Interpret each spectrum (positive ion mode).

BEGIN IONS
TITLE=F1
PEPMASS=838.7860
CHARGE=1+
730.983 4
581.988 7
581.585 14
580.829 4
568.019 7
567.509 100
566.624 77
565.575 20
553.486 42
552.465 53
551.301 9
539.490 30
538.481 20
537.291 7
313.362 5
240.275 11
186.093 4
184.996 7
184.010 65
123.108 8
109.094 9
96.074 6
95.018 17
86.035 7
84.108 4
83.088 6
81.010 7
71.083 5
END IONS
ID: Tentative composition C52H104NO6+. Much of the strong signal is not assigned to this ion. RT = 2632 s

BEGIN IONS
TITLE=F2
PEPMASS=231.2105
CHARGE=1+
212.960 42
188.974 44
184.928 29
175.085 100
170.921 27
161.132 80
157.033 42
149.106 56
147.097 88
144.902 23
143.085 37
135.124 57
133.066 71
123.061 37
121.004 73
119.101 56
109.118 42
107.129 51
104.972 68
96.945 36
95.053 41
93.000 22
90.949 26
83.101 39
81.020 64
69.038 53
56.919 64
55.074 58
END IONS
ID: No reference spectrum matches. Formula: undetermined. RT = 2632 s

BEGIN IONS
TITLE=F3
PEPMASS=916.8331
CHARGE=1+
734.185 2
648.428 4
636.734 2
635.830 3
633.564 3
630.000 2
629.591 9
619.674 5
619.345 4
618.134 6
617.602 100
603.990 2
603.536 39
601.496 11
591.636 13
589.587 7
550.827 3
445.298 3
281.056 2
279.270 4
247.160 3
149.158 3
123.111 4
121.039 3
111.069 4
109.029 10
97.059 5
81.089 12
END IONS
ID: Composition C58H110NO6+; not identified further. RT = 2633 s

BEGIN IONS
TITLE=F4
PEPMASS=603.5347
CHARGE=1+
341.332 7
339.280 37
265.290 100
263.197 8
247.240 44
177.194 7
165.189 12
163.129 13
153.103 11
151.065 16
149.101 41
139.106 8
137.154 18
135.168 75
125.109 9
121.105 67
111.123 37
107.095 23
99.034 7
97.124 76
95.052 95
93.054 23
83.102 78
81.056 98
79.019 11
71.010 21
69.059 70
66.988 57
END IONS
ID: Tentative composition C39H71O4+. RT = 2633 s

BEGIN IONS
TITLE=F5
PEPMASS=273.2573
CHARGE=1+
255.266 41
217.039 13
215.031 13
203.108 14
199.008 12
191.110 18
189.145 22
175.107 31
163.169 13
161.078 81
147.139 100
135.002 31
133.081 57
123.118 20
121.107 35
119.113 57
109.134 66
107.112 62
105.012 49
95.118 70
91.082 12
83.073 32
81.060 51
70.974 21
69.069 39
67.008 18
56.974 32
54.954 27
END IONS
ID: Tentative composition C20H33+. A better scan would help confirm this. Much of the strong signal is not assigned to this ion. RT = 2633 s

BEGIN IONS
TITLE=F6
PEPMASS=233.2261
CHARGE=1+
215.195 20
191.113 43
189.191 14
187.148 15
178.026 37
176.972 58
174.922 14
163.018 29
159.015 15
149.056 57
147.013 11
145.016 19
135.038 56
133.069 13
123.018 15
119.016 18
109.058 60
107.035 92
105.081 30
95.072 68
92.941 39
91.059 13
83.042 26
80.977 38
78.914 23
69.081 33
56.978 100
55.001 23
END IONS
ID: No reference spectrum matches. Formula: undetermined. RT = 2633 s

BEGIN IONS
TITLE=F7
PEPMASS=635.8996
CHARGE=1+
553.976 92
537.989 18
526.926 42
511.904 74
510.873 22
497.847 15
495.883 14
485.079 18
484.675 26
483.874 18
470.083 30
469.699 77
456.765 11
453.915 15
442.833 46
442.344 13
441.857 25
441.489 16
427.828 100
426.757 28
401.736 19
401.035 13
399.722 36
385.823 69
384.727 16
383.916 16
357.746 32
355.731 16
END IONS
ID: Reads as inorganic or metal-containing ion. RT = 2633 s

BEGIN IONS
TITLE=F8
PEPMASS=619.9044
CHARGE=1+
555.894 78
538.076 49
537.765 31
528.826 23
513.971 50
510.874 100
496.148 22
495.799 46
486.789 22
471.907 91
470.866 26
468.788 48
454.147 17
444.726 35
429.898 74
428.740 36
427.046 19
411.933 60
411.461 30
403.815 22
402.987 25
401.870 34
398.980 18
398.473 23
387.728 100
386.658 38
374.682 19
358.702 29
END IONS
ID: Reads as inorganic or metal-containing ion. RT = 2634 s

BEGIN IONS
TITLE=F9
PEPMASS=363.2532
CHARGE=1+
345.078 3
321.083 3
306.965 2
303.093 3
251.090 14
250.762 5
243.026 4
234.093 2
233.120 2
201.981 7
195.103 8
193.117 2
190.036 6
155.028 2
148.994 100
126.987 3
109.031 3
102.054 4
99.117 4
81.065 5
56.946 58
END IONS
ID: Tentative composition C22H35O4+. Much of the strong signal is not assigned to this ion. RT = 2634 s

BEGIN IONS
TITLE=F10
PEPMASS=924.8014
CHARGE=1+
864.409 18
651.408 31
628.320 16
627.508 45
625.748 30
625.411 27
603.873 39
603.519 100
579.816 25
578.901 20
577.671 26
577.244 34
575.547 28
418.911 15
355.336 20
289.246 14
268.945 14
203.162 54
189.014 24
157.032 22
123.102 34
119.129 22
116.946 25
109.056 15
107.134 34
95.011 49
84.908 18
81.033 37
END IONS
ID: Composition C59H106NO6+; not identified further. Much of the strong signal is not assigned to this ion. RT = 2634 s

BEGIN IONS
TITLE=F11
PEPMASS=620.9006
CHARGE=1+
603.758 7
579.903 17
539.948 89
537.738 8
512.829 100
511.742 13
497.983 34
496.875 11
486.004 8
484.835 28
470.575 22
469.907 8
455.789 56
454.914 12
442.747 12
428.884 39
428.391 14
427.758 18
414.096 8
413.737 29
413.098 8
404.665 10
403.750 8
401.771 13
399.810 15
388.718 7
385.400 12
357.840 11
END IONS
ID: Reads as inorganic or metal-containing ion. RT = 2634 s

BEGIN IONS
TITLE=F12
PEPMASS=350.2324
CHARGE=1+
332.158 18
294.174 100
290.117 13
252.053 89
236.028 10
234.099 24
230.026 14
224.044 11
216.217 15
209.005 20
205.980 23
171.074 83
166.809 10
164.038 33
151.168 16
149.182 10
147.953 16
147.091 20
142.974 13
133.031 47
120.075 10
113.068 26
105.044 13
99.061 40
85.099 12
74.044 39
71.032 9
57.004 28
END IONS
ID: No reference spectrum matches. Formula: undetermined. RT = 2634 s

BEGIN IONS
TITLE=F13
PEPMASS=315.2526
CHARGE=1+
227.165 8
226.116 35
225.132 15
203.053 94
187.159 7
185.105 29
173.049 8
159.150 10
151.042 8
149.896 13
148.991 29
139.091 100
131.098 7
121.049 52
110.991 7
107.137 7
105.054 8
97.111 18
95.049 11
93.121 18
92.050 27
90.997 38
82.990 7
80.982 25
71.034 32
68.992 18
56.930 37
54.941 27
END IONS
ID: Composition C18H35O4+; not identified further. A better scan would help confirm this. Much of the strong signal is not assigned to this ion. RT = 2634 s

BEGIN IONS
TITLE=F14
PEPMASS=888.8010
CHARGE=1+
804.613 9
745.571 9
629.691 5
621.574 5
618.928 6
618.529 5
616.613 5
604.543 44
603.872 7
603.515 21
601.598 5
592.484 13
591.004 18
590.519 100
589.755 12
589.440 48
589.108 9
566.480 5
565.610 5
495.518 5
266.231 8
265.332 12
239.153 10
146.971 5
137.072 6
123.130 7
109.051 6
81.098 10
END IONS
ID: Tentative composition C56H106NO6+. RT = 2635 s

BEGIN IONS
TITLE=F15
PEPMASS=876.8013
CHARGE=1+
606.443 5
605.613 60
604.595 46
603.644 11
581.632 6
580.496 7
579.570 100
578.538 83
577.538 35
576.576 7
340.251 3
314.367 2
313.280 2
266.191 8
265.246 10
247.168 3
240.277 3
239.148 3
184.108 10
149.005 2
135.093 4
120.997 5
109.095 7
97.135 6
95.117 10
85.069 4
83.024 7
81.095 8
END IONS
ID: Tentative composition C55H106NO6+. RT = 2635 s

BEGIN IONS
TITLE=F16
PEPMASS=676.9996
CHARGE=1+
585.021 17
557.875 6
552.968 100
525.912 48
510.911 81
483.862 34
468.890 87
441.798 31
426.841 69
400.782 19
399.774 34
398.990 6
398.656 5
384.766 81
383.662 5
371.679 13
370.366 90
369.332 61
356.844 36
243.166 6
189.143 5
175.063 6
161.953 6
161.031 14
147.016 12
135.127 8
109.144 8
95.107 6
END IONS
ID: Reads as inorganic or metal-containing ion. A better scan would help confirm this. RT = 2635 s

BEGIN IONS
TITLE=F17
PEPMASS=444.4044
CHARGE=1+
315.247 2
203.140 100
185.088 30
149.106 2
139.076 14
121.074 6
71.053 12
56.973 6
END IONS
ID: Tentative composition C26H54NO4+. A better scan would help confirm this. Much of the strong signal is not assigned to this ion. RT = 2635 s

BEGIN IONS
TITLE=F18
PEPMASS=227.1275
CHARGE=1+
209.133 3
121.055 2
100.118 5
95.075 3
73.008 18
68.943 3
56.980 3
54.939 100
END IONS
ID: Composition C12H19O4+; not identified further. A better scan would help confirm this. Much of the strong signal is not assigned to this ion. RT = 2635 s

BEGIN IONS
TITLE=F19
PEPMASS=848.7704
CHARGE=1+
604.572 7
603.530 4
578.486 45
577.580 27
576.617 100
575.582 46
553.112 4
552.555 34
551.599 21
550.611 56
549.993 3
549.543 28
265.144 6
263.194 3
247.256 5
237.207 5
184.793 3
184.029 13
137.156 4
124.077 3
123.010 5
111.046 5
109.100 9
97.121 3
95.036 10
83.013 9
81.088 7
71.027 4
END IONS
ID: Tentative composition C53H102NO6+. RT = 2636 s

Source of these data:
Species: Homo sapiens
MS platform: Orbitrap Eclipse
Run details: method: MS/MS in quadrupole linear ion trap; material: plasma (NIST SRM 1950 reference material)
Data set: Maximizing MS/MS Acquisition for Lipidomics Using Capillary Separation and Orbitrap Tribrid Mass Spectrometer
